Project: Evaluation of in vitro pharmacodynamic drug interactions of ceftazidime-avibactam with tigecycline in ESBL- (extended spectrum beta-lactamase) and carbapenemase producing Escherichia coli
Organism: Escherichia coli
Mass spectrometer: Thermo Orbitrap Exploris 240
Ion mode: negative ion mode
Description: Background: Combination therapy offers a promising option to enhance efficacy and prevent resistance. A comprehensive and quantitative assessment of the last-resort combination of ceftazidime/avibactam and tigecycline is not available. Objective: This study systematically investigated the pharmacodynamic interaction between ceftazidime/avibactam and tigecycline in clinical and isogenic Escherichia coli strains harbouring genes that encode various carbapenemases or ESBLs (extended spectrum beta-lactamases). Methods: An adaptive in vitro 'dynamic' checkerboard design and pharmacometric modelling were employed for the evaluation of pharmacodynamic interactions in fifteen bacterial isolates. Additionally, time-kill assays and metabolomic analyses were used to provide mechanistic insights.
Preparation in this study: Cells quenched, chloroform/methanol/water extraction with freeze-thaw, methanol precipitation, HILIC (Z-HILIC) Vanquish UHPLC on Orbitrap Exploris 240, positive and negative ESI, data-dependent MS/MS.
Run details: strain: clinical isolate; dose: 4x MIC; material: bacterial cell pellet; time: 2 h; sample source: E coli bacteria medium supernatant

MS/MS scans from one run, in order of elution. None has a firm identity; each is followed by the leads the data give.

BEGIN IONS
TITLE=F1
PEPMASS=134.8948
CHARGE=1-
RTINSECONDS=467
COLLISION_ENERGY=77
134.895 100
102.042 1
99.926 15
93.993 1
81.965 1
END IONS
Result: Reads as inorganic or metal-containing ion. Estimated probability 0.65.

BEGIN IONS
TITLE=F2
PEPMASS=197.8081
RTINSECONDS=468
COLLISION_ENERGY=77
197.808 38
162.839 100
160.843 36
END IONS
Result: Reads as inorganic or metal-containing ion. A better scan would help confirm this. Estimated probability 0.78.

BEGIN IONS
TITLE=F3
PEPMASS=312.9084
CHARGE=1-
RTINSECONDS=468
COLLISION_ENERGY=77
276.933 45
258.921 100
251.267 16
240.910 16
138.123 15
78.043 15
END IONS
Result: Reads as inorganic or metal-containing ion. A better scan would help confirm this. Estimated probability 0.78.

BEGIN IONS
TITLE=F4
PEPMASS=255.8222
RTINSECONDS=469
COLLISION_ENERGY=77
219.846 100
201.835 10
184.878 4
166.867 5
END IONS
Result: Reads as inorganic or metal-containing ion. Estimated probability 0.80.

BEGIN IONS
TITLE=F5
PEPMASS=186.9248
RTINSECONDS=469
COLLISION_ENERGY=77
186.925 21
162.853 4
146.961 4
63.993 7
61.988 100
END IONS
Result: Reads as inorganic or metal-containing ion. A better scan would help confirm this. Estimated probability 0.77.

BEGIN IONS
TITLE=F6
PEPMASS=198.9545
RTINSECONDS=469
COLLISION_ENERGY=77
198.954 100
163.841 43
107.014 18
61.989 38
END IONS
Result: Reads as inorganic or metal-containing ion. A better scan would help confirm this. Estimated probability 0.78.

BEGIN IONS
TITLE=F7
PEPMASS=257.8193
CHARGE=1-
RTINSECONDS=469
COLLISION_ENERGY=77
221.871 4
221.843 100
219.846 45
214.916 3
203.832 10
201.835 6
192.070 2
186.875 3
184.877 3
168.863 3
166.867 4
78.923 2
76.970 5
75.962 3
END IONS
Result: Reads as inorganic or metal-containing ion. Estimated probability 0.80.

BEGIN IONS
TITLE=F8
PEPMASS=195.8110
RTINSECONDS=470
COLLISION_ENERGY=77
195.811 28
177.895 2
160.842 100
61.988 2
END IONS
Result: Reads as inorganic or metal-containing ion. Estimated probability 0.65.

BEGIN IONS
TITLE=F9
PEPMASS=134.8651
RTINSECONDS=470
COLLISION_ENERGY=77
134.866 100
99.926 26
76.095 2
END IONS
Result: Reads as inorganic or metal-containing ion. A better scan would help confirm this. Estimated probability 0.78. The spectrum may be mixed.

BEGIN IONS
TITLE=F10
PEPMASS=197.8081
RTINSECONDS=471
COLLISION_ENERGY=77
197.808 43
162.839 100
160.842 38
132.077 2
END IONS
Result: Reads as inorganic or metal-containing ion. A better scan would help confirm this. Estimated probability 0.78.

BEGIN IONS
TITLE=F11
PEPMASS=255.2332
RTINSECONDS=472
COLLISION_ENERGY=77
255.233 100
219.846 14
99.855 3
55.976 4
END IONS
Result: Ion formula probably C16H31O2-.

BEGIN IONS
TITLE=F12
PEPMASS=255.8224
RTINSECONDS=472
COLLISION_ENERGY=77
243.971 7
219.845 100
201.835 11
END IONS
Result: Reads as inorganic or metal-containing ion. A better scan would help confirm this. Estimated probability 0.78.

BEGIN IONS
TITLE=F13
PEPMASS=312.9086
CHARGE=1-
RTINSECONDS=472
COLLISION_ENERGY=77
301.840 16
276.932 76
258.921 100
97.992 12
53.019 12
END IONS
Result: Reads as inorganic or metal-containing ion. Estimated probability 0.65.

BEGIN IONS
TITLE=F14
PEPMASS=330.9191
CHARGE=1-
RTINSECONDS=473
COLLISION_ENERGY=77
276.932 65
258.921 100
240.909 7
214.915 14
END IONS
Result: Reads as inorganic or metal-containing ion. Estimated probability 0.80.

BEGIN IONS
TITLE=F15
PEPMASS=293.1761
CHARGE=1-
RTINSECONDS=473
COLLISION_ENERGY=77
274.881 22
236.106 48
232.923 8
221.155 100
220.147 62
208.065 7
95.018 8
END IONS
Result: Candidate ion formulas, none certain: C17H25O4- (score 0.85, explains 66%). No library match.
